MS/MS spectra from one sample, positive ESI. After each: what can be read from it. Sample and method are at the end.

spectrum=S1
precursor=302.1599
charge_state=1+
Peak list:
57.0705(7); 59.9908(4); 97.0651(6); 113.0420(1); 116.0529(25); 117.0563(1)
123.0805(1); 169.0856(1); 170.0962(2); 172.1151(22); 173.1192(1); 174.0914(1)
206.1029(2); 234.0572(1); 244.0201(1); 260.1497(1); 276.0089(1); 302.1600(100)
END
Tentative formulas, best first: C15H28NOS2+ 0.10. Fragments with one fitting formula: 97.0651 C6H9O+, 57.0705 C4H9+. RT 12.8 min.

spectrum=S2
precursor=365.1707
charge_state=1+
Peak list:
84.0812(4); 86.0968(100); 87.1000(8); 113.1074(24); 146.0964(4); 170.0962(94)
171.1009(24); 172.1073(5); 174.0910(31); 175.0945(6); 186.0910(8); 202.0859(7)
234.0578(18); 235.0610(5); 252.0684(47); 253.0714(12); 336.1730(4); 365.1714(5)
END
Tentative formulas, best first: C19H21N6O2+ 0.24. Fragments with one fitting formula: 170.0962 C12H12N+, 113.1074 C6H13N2+, 86.0968 C5H12N+. RT 12.5 min.

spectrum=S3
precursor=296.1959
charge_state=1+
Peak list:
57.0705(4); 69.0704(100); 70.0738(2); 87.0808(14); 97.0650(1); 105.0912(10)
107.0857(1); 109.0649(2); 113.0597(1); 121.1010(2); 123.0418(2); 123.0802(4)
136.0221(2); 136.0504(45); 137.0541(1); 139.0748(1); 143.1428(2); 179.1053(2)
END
Fragments with one fitting formula: 105.0912 C5H13O2+, 87.0808 C5H11O+, 69.0704 C5H9+. RT 11.2 min.

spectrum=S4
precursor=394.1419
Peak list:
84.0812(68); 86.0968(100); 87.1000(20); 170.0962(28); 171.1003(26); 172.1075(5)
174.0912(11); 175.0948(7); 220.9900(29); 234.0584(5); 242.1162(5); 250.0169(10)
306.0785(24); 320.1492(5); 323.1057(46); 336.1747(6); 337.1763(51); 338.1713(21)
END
Best ion formula, uncertain: C18H24N3O5S+. A better scan would help confirm this. Confidence 0.66. RT 13.6 min.

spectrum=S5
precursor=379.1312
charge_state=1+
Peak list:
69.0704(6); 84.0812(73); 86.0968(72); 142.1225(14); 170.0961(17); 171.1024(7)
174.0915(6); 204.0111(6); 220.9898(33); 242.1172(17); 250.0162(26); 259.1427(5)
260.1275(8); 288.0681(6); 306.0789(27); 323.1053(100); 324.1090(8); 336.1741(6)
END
Likely formula C18H22N2O5S ([M+H]+, ion C18H23N2O5S+). Confidence 0.81. RT 13.6 min.

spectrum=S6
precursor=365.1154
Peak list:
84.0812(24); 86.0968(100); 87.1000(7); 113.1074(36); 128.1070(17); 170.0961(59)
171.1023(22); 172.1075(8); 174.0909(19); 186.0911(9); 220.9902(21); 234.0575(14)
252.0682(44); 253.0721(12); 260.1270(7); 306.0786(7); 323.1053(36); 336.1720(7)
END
Reads as metal adduct ion. Confidence 0.50. RT 13.1 min.

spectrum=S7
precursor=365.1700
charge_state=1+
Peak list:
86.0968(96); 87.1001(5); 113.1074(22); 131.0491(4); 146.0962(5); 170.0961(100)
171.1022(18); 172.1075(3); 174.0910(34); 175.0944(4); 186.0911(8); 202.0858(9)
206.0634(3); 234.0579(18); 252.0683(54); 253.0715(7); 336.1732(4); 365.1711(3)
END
Likely formula C18H25N3O3S ([M+H]+, ion C18H26N3O3S+). The selected precursor is its M+1 isotope peak. Confidence 0.75. RT 12.0 min.

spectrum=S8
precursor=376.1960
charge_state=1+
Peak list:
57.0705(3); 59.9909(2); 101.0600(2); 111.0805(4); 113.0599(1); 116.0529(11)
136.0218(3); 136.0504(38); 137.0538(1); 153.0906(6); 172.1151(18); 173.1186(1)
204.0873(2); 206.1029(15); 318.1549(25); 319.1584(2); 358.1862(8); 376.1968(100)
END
Losses from the precursor: H2O to 358.1862. Fragments with one fitting formula: 101.0600 C5H9O2+, 57.0705 C4H9+. RT 11.3 min.

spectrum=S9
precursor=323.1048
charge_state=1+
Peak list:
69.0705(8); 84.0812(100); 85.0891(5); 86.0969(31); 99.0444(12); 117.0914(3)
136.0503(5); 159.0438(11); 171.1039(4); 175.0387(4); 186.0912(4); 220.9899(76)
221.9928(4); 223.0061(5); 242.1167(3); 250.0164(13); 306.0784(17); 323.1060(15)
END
Likely formula C15H18N2O4S ([M+H]+, ion C15H19N2O4S+). Confidence 0.71. RT 11.3 min.

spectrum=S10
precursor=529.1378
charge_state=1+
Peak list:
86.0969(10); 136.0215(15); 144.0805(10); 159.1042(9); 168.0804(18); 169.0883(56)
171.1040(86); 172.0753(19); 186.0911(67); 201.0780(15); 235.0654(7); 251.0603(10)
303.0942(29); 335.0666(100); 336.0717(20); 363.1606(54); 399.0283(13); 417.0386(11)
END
Fragments with one fitting formula: 144.0805 C10H10N+, 86.0969 C5H12N+. RT 12.4 min.

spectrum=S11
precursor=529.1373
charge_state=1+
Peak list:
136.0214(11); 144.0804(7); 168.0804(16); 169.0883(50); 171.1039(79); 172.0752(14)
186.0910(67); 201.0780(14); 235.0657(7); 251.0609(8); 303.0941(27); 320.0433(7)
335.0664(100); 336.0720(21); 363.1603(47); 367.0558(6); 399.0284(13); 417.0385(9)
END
Fragments with one fitting formula: 144.0804 C10H10N+. RT 12.0 min.

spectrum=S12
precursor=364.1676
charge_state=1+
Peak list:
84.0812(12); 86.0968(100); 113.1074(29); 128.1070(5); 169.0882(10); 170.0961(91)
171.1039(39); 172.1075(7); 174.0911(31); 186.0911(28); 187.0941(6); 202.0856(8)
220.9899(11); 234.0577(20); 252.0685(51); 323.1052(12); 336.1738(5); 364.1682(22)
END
[M+H]+ of C18H25N3O3S; a weak lead is CN(C)c1cccc2c(S(=O)(=O)NCCCCCC(N)=O)cccc12 or something close to it. Likely class: Naphthalenes. Confidence 0.51. RT 13.1 min.

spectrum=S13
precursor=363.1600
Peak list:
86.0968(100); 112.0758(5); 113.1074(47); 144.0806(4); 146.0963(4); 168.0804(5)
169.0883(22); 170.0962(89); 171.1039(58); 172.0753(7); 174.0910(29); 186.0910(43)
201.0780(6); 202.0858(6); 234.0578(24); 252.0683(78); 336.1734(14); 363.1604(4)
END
Fragments with one fitting formula: 170.0962 C12H12N+, 113.1074 C6H13N2+, 86.0968 C5H12N+. RT 12.7 min.

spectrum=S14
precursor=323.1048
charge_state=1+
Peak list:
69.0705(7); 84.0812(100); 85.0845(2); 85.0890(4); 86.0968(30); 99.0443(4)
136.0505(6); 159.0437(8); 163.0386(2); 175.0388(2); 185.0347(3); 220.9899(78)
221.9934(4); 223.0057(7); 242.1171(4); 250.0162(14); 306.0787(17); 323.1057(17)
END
Likely formula C15H18N2O4S ([M+H]+, ion C15H19N2O4S+). Confidence 0.71. RT 11.7 min.

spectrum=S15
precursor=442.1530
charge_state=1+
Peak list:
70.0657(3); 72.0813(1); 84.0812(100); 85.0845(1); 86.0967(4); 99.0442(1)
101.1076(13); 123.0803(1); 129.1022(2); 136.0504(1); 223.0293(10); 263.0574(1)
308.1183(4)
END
Tentative formulas, best first: C29H20N3O2+ 0.33. Fragments with one fitting formula: 101.1076 C5H13N2+, 84.0812 C5H10N+. Often a marker: 84.0812 (lysine or pipecolate immonium); isomers are possible. RT 11.2 min.

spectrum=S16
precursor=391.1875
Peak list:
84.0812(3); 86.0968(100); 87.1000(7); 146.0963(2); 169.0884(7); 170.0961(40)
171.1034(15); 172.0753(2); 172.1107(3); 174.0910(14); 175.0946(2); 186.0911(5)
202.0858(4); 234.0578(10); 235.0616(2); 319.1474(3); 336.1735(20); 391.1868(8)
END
Likely formula C20H27N3O3S ([M+H]+, ion C20H28N3O3S+). The selected precursor is its M+1 isotope peak. Confidence 0.82. RT 13.7 min.

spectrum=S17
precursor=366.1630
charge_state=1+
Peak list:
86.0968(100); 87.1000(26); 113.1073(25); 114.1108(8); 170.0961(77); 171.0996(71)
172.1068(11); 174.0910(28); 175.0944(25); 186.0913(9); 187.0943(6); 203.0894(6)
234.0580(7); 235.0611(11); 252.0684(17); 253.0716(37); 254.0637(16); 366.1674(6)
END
Fragments with one fitting formula: 170.0961 C12H12N+, 113.1073 C6H13N2+, 86.0968 C5H12N+. RT 12.0 min.

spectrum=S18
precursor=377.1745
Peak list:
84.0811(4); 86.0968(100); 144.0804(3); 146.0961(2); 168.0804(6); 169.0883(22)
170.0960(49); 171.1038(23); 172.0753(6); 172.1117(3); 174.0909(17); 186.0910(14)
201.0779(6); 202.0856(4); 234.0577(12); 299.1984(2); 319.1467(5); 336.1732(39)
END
Best ion formula, uncertain: C17H25N6O2S+. Another ion of the same compound would help confirm this. Confidence 0.59. RT 12.1 min.

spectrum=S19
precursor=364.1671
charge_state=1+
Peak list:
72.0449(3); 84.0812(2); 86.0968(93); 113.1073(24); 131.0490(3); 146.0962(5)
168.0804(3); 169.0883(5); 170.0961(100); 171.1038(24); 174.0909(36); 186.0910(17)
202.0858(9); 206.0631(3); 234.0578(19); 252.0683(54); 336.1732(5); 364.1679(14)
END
[M+H]+ of C18H25N3O3S; a weak lead is CN(C)c1cccc2c(S(=O)(=O)NCCCCCC(N)=O)cccc12 or something close to it. Likely class: Naphthalenes. Confidence 0.51. RT 12.0 min.

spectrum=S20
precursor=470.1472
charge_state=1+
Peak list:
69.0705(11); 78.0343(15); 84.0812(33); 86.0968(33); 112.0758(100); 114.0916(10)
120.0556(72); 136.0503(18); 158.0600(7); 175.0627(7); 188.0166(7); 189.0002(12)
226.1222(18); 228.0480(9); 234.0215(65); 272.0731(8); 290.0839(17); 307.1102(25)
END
Best ion formula, uncertain: C22H24N5O5S+. Confidence 0.58. RT 11.9 min.

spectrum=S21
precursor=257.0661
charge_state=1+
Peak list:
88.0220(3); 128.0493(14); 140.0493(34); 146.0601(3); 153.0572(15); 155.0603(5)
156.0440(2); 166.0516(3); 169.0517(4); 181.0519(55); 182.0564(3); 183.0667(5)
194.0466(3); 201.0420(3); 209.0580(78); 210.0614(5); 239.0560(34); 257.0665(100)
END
Likely formula C12H8N4O3 ([M+H]+, ion C12H9N4O3+). Confidence 0.73. RT 13.4 min.

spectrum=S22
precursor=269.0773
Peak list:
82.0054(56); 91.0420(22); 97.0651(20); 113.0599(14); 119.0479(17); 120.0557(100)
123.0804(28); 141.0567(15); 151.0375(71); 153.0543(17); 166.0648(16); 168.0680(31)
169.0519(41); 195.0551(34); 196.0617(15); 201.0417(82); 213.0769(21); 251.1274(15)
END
Fragments with one fitting formula: 97.0651 C6H9O+. RT 11.6 min.

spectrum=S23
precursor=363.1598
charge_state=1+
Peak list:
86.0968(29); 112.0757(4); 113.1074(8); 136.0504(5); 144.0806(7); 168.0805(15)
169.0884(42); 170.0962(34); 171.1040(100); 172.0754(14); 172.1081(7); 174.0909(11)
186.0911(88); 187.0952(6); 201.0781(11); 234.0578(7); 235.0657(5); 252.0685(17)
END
Fragments with one fitting formula: 170.0962 C12H12N+, 113.1074 C6H13N2+, 86.0968 C5H12N+. RT 11.7 min.

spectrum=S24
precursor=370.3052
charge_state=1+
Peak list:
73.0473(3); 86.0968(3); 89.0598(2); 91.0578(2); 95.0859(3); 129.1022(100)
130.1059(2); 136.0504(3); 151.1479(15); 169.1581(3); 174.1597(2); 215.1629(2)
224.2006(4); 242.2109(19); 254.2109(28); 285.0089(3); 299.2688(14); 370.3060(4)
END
Tentative formulas, best first: C20H40N3O3+ 0.38. Fragments with one fitting formula: 151.1479 C11H19+. RT 11.5 min.

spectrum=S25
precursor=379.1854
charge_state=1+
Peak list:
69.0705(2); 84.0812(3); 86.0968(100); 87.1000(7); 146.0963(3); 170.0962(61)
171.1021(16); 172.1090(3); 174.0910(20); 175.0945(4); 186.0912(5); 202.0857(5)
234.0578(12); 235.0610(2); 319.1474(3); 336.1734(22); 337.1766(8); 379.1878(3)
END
Likely formula C19H27N3O3S ([M+H]+, ion C19H28N3O3S+). The selected precursor is its M+1 isotope peak. Confidence 0.75. RT 12.4 min.

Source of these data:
Source given for the study: environmental samples
Material: fracking fluid
Method: carboxylic derivatization
Dataset: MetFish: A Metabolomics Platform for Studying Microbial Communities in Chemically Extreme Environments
